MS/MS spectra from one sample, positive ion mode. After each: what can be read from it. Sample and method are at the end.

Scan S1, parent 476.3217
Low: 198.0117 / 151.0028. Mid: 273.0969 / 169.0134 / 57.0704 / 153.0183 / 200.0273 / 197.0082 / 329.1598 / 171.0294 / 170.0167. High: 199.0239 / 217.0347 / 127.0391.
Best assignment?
Tentative composition C24H46NO8+. Confidence 0.69. Eluted at 5.1 min.
Assigned peaks: 217.0347 C8H9O7+; 199.0239 C8H7O6+; 197.0082 C8H5O6+; 171.0294 C7H7O5+; 169.0134 C7H5O5+; 153.0183 C7H5O4+; 127.0391 C6H7O3+; 57.0704 C4H9+

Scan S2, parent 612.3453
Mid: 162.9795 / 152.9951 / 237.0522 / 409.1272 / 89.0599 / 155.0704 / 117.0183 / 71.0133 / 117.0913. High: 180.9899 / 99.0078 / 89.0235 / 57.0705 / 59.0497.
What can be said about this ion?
Formula candidates: C35H51NO6P+ (score 0.12, explains 96%). Fragments with one fitting formula: 99.0078 C4H3O3+, 89.0599 C4H9O2+, 89.0235 C3H5O3+, 71.0133 C3H3O2+, 59.0497 C3H7O+, 57.0705 C4H9+. Eluted at 5.2 min.

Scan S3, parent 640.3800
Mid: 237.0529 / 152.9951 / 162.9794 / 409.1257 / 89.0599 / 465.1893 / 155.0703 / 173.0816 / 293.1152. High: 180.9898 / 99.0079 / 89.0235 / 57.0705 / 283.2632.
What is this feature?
Fragments with one fitting formula: 99.0079 C4H3O3+, 89.0599 C4H9O2+, 89.0235 C3H5O3+, 57.0705 C4H9+. Eluted at 5.2 min.

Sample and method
Source: Homo sapiens
Acquired on: Q Exactive
Method: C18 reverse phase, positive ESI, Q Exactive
Extract: ethanol-water (9:1)
Time: day 2
Material: feces
Accession: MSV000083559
